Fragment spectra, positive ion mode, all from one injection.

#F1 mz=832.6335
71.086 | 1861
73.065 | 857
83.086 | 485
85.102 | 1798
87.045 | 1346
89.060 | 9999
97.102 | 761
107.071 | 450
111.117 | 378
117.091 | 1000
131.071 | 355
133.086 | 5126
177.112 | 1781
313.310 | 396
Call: Tentatively CCCCCCCCCCCCCCCCOCCOCCOCCOCCOCCOCCOCCOCCOCCOCCOCCOCCOCCO or a related isomer (C42H86O14, [M+NH4]+). Retention time: 913 s.
Fragment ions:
71.086 = C5H11+
73.065 = C4H9O+
83.086 = C6H11+
85.102 = C6H13+
87.045 = C4H7O2+
89.060 = C4H9O2+
97.102 = C7H13+
107.071 = C4H11O3+
117.091 = C6H13O2+
133.086 = C6H13O3+
177.112 = C8H17O4+
Ranked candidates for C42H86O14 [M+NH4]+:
CCCCCCCCCCCCCCCCOCCOCCOCCOCCOCCOCCOCCOCCOCCOCCOCCOCCOCCO: 56%
other: 44%

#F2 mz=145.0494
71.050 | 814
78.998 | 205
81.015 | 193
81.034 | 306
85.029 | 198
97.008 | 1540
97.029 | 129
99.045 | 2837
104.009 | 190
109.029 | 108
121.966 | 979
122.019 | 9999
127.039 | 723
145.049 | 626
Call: The ion is C6H9O4+. Some main peaks are unassigned, so the spectrum may be mixed. Retention time: 938 s.

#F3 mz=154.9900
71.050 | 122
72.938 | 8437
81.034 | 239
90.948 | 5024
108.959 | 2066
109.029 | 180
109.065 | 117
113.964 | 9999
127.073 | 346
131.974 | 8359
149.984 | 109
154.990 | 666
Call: Likely inorganic or metal-containing ion. Retention time: 959 s.

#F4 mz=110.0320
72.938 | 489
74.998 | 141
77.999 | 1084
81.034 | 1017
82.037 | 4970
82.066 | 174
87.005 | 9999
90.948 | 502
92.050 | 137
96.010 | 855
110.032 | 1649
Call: Ion formula probably C6H5O2+. What was isolated is the M+1 isotope of that ion. Retention time: 946 s.

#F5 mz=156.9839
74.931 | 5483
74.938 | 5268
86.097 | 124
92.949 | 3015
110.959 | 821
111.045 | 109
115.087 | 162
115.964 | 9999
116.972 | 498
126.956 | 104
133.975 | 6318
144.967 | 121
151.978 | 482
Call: Likely inorganic or metal-containing ion. Retention time: 945 s.

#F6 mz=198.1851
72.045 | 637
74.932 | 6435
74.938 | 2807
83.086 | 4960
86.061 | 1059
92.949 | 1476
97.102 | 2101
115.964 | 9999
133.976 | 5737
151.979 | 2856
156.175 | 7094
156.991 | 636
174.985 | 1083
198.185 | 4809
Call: The ion is C12H24NO+. This scan alone may not settle the call. Some main peaks are unassigned, so the spectrum may be mixed. Retention time: 941 s.

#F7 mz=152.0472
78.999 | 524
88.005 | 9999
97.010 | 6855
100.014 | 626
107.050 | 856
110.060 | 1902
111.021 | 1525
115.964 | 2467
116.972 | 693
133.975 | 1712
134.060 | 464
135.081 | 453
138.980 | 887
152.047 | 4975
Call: Low-mass fragments fit 107.050 C7H7O+. Retention time: 939 s.

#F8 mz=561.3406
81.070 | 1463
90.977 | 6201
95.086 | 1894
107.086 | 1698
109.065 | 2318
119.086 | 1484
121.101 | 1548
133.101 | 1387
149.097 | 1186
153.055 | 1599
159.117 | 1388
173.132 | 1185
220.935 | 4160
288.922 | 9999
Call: Ion formula probably C30H50NaO8+. The call may need more than this one scan. Some main peaks are unassigned, so the spectrum may be mixed. Retention time: 930 s.

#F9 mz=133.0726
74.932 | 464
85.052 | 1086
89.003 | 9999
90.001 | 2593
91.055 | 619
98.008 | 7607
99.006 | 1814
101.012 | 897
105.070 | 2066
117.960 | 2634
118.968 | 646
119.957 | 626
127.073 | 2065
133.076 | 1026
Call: Not annotated. Retention time: 947 s.

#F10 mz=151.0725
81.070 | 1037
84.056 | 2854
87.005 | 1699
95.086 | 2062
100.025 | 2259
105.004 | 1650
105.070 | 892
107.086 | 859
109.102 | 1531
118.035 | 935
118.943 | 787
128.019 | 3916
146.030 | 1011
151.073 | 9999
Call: Low-mass fragments fit 95.086 C7H11+, 84.056 C3H6N3+, 81.070 C6H9+. Retention time: 945 s.

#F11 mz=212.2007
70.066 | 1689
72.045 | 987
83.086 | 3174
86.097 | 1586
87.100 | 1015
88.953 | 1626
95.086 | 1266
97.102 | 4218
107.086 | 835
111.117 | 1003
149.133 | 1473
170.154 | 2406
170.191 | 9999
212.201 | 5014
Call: C13H26NO+; most likely C13H25NO as [M+H]+. No structure assigned. Retention time: 943 s.
Fragment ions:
70.066 = C4H8N+
72.045 = C3H6NO+
83.086 = C6H11+
86.097 = C5H12N+
95.086 = C7H11+
97.102 = C7H13+
107.086 = C8H11+
111.117 = C8H15+
149.133 = C11H17+ (loss of C2H9NO)
170.154 = C10H20NO+ (loss of C3H6)
170.191 = C11H24N+ (loss of C2H2O)
212.201 = C13H26NO+ (precursor)
Ranked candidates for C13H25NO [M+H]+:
N-undec-10-enylacetamide, C=CCCCCCCCCCNC(C)=O: 15%
other: 85%

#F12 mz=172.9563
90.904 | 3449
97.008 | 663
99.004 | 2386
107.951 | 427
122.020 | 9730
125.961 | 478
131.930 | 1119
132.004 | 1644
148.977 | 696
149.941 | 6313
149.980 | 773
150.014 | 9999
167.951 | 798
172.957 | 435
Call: Likely inorganic or metal-containing ion. This scan alone may not settle the call. Retention time: 944 s.

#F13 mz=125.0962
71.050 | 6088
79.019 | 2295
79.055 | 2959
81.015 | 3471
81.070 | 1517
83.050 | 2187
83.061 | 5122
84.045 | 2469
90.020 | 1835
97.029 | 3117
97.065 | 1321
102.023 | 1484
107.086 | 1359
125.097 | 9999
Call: Ion formula probably C8H13O+. This scan alone may not settle the call. Retention time: 952 s.

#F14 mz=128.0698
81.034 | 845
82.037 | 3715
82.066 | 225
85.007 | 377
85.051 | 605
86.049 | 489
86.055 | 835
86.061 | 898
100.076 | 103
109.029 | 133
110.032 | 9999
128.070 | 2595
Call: Low-mass fragments fit 86.061 C4H8NO+, 81.034 C5H5O+. Retention time: 941 s.

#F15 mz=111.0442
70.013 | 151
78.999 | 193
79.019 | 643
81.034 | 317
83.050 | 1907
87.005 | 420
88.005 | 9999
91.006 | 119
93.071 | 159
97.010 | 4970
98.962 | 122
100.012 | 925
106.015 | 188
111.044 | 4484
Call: The ion is C6H7O2+. Some main peaks are unassigned, so the spectrum may be mixed. Retention time: 946 s.

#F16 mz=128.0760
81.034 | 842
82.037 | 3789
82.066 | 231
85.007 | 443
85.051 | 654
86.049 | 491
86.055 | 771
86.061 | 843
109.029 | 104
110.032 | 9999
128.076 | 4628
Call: Unassigned. Retention time: 942 s.

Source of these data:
Organism listed for the study: Streptomyces
MS platform: Q Exactive
Extract: methanol
Study: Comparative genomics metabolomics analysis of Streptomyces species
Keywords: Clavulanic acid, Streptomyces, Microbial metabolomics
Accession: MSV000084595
